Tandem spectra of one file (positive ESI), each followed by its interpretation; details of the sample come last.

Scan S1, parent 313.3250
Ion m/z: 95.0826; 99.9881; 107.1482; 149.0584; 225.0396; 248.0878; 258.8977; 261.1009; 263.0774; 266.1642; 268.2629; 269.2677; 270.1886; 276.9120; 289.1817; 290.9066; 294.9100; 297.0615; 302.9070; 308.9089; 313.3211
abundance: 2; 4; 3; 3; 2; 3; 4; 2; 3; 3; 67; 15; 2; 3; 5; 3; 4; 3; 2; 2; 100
label: -; -; -; -; -; -; -; -; -; -; C17H34NO+ loss of C2H7N; -; -; -; -; -; -; -; -; -; precursor
What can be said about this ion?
Best ion formula, uncertain: C19H41N2O+. A better scan would help confirm this. (p = 0.66). Elutes at 5.4 min.
Structure candidates for C19H40N2O [M+H]+, most likely first: N-[3-(dimethylamino)propyl]tetradecanamide, CCCCCCCCCCCCCC(=O)NCCCN(C)C (0.12) | N-[2-(dimethylamino)ethyl]pentadecanamide, CCCCCCCCCCCCCCC(=O)NCCN(C)C (0.06) | none of these (0.82)

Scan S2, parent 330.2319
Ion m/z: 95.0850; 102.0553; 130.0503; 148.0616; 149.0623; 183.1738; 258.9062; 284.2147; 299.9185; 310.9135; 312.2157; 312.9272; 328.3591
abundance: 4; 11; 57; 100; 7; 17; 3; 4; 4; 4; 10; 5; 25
label: -; C4H8NO2+; C5H8NO3+; C5H10NO4+; -; C12H23O+; -; -; -; -; C17H30NO4+ loss of H2O; -; -
What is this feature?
Best ion formula, uncertain: C17H32NO5+. (p = 0.80). Elutes at 5.2 min.

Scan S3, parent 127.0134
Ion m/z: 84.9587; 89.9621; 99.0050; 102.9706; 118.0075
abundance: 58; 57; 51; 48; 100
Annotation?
Reads as inorganic or metal-containing ion. A better scan would help confirm this. (p = 0.68). Elutes at 5.2 min.

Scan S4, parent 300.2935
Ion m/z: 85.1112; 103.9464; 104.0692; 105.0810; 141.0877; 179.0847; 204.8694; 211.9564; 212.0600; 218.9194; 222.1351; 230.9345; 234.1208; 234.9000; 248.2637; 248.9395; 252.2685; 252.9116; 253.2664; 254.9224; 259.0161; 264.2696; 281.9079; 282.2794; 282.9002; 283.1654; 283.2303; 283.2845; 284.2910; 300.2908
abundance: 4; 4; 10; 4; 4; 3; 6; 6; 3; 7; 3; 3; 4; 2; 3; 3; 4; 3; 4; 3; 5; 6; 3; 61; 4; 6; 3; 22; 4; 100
label: -; -; C4H10NO2+; -; -; -; -; -; -; -; -; -; -; -; -; -; C17H34N+ loss of CH4O2; -; -; -; -; C18H34N+ loss of 2 H2O; -; C18H36NO+ loss of H2O; -; -; -; -; -; precursor
What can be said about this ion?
Likely formula C18H37NO2 ([M+H]+, ion C18H38NO2+). A better scan would help confirm this. (p = 0.82). Elutes at 5.5 min.

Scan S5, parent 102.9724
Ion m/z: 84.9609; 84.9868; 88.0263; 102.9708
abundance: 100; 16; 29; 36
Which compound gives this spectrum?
Reads as inorganic or metal-containing ion. (p = 0.80). Elutes at 5.2 min.

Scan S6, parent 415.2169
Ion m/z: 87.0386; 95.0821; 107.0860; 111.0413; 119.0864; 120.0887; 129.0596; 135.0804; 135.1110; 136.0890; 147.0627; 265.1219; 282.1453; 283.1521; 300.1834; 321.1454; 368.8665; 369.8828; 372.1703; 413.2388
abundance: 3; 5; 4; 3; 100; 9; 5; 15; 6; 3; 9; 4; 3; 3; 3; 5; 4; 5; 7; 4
label: -; -; C8H11+; -; C9H11+; -; -; C9H11O+; -; -; -; C18H17O2+; -; -; -; C21H21O3+ loss of C3H10O3; -; -; -; -
What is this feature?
Likely formula C24H30O6 ([M+H]+, ion C24H31O6+). A better scan would help confirm this. (p = 0.76). Elutes at 5.2 min.

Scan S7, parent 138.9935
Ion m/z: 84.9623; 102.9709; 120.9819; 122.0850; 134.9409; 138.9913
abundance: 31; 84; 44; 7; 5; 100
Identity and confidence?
Reads as calcium adduct ion (CaCH7O5+). (p = 0.79). Elutes at 5.6 min.

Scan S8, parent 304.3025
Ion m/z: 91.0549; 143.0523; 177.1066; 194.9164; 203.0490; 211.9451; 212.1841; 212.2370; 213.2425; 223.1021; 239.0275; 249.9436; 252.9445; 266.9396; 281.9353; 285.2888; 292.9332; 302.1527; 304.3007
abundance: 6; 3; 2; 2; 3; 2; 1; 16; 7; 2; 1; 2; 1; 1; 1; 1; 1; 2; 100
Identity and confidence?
Likely Benzododecinium, CCCCCCCCCCCC[N+](C)(C)Cc1ccccc1 or a close isomer (C21H38N, [M]+). Elutes at 5.7 min.

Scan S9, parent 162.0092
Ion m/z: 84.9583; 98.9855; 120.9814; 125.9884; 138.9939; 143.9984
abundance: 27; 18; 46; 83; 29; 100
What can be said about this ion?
Reads as inorganic or metal-containing ion. (p = 0.80). Elutes at 5.7 min.

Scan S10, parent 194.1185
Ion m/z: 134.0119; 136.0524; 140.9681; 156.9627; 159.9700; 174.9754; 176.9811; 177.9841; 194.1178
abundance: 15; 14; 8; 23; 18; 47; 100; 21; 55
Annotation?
Best ion formula, uncertain: C11H16NO2+. Much of the strong signal is not assigned to this ion. Elutes at 5.3 min.

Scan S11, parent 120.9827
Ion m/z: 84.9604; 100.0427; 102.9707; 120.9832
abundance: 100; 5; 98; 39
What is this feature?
Reads as inorganic or metal-containing ion. A better scan would help confirm this. (p = 0.74). Elutes at 5.1 min.

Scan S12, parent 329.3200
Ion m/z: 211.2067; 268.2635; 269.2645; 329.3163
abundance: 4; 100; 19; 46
label: C14H27O+; C17H34NO+ loss of C2H7NO; -; precursor
What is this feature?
Likely N,N-dimethyl-3-(tetradecanoylamino)propan-1-amine oxide, CCCCCCCCCCCCCC(=O)NCCC[N+](C)(C)[O-] or a close isomer (C19H40N2O2, [M+H]+). Likely class: Fatty Acyls. (p = 0.80). Elutes at 5.3 min.
Structure candidates for C19H40N2O2 [M+H]+, most likely first: N,N-dimethyl-3-(tetradecanoylamino)propan-1-amine oxide, CCCCCCCCCCCCCC(=O)NCCC[N+](C)(C)[O-] (0.80) | none of these (0.20)

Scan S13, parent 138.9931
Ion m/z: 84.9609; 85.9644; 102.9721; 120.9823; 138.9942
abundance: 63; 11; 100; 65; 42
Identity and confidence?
Reads as calcium adduct ion (CaCH7O5+). (p = 0.79). Elutes at 5.7 min.

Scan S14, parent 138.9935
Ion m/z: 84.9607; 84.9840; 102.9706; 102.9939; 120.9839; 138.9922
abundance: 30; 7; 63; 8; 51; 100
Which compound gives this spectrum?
Reads as calcium adduct ion (CaCH7O5+). (p = 0.79). Elutes at 5.6 min.

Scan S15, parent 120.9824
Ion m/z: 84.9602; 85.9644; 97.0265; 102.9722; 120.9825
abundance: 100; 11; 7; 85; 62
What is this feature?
Reads as inorganic or metal-containing ion. A better scan would help confirm this. (p = 0.75). Elutes at 5.3 min.

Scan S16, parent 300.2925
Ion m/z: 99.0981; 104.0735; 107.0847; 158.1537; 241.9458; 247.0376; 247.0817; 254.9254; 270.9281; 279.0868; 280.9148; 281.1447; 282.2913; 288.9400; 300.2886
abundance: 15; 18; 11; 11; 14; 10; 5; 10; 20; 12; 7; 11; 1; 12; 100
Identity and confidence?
Best ion formula, uncertain: C18H38NO2+. A better scan would help confirm this. Elutes at 5.5 min.

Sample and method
Organism or sample type: Homo sapiens
Acquired on: maXis
Extract: ethanol-water 1:1
Method: C18 reverse phase, ESI positive, maXis
Clinical group: healthy
Material: facial skin swab
Study: Shiseido skin samples
Tags: skin, beauty products
Accession: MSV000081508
